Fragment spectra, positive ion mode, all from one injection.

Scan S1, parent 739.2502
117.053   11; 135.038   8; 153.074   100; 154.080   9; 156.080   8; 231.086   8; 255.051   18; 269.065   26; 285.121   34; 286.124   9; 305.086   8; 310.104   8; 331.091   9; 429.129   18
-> By mass alone: 156.080 C11H10N+, 117.053 C5H9O3+. No confident formula. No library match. RT 0.4 min.

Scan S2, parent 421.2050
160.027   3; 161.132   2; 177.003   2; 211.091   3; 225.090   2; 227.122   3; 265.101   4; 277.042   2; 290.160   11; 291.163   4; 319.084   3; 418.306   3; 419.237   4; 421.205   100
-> By mass alone: 161.132 C12H17+. No confident formula. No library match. RT 2.6 min.

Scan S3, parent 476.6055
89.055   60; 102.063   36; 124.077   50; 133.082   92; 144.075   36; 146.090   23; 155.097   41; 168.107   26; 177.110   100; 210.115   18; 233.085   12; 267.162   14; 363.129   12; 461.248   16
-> By mass alone: 146.090 C5H12N3O2+, 144.075 C5H10N3O2+, 124.077 C7H10NO+. No confident formula. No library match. RT 3.1 min.

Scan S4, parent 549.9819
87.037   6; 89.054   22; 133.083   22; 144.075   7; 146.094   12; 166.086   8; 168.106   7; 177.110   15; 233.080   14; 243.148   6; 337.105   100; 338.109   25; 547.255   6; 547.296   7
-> By mass alone: 144.075 C5H10N3O2+. No confident formula. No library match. RT 3.1 min.

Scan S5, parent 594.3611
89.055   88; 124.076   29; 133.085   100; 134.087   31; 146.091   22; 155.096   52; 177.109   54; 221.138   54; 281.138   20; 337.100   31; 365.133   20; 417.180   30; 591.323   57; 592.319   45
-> By mass alone: 124.076 C7H10NO+. No confident formula. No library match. RT 3.2 min.

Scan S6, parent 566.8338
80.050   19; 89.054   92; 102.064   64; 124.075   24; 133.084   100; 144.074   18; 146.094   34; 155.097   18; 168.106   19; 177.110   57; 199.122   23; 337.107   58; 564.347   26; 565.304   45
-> By mass alone: 102.064 C3H8N3O+, 80.050 C5H6N+. No confident formula. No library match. RT 3.3 min.

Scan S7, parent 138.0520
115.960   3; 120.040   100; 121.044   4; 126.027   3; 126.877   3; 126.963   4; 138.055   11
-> Mass differences fit H2O to 120.040. Formula candidates: C5H9NNaO2+ 0.13. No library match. RT 5.2 min.

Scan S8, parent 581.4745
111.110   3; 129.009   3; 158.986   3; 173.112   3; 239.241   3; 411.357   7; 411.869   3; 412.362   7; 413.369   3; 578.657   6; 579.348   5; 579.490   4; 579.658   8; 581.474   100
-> No confident formula. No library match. RT 7.0 min.

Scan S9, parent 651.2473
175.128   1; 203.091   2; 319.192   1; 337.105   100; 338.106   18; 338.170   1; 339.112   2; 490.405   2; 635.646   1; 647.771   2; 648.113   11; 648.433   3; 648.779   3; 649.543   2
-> Formula candidates: C28H43O17+ 0.24. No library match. RT 7.3 min.

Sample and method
Sample origin: Homo sapiens
Mass spectrometer: maXis
Sample metadata: material: skin; clinical group: healthy
Title: DrugMetabolism
